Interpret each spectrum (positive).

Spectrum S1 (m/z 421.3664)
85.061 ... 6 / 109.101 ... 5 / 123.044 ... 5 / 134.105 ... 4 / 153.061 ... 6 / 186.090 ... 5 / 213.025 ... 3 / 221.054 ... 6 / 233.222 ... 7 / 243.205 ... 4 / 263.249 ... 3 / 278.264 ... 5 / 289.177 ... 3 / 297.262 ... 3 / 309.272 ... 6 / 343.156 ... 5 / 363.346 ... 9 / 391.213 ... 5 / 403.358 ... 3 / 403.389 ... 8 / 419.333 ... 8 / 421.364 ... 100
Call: Tentative composition C25H50NaO3+. This ion alone may not settle the call. Observed at 738 s.

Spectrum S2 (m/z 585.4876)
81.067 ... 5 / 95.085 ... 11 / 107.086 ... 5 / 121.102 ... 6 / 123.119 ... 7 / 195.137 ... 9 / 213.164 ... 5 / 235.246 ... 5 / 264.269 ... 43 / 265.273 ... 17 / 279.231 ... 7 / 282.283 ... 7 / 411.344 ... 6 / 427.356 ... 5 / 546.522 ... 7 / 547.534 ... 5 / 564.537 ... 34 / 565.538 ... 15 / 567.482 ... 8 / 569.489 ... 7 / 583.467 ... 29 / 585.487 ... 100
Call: Tentative composition C38H65O4+. This scan alone may not settle the call. Observed at 745 s.

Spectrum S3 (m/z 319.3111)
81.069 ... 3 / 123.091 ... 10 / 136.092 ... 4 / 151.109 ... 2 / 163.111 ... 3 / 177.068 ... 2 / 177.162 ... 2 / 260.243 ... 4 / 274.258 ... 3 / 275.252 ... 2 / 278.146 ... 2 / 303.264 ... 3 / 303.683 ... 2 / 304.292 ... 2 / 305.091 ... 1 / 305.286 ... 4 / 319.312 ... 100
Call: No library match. No formula scored well. Small ions: 123.091 C7H11N2+, 81.069 C6H9+. Observed at 746 s.

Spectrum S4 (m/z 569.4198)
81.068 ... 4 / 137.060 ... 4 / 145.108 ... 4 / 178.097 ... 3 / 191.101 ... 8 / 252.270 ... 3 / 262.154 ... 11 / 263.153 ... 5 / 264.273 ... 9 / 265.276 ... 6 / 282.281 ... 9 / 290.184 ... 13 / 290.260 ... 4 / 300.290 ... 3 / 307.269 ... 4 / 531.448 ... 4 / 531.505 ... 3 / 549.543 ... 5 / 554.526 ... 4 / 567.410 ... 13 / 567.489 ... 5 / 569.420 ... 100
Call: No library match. No formula scored well. Small ions: 145.108 C5H13N4O+. Observed at 744 s.

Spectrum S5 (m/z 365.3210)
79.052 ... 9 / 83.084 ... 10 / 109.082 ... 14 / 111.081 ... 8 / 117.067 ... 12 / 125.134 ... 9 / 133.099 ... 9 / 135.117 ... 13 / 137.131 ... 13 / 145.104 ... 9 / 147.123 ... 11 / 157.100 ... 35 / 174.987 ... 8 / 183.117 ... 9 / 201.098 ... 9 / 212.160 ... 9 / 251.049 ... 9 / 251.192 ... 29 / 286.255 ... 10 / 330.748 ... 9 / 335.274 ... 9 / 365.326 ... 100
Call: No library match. No formula scored well. Small ions: 157.100 C12H13+, 147.123 C5H15N4O+, 137.131 C10H17+, 135.117 C10H15+, 111.081 C7H11O+. Observed at 742 s.

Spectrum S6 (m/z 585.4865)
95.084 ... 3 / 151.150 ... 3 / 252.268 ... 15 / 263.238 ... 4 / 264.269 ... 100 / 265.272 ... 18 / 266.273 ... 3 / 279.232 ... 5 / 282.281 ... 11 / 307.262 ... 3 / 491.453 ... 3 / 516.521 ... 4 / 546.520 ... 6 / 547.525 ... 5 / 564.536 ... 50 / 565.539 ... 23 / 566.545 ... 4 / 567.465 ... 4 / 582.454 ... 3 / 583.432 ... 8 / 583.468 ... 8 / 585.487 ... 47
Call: Tentative composition C38H65O4+. This scan alone may not settle the call. Some main peaks are unassigned, so the spectrum may be mixed. Observed at 740 s.

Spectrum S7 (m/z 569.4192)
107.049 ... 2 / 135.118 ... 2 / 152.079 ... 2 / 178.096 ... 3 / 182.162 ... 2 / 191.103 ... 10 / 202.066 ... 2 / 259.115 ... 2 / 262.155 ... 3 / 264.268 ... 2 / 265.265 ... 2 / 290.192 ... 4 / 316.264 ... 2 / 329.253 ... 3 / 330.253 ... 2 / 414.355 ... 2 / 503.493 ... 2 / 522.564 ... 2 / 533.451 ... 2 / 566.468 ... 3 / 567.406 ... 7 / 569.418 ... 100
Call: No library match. No formula scored well. Small ions: 107.049 C7H7O+. Observed at 746 s.

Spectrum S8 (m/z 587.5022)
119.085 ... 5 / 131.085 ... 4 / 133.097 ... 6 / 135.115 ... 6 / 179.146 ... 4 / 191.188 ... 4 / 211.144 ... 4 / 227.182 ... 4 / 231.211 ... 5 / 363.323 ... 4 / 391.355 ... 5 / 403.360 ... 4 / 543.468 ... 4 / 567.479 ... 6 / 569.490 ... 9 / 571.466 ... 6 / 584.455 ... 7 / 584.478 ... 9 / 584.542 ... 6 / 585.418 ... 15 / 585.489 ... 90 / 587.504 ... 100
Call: Tentative composition C38H67O4+. This scan alone may not settle the call. Observed at 746 s.

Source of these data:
Species: Mus musculus
Instrument: maXis
Treatment: high-fat diet
Method: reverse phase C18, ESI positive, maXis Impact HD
Material: feces
Antibiotics: none
Strain: C57Bl/6
Time: 6 months
Extract: ethanol-water (9:1)
Health: NASH, obesity, CD8KO
Genotype: Cd8a knockout
Data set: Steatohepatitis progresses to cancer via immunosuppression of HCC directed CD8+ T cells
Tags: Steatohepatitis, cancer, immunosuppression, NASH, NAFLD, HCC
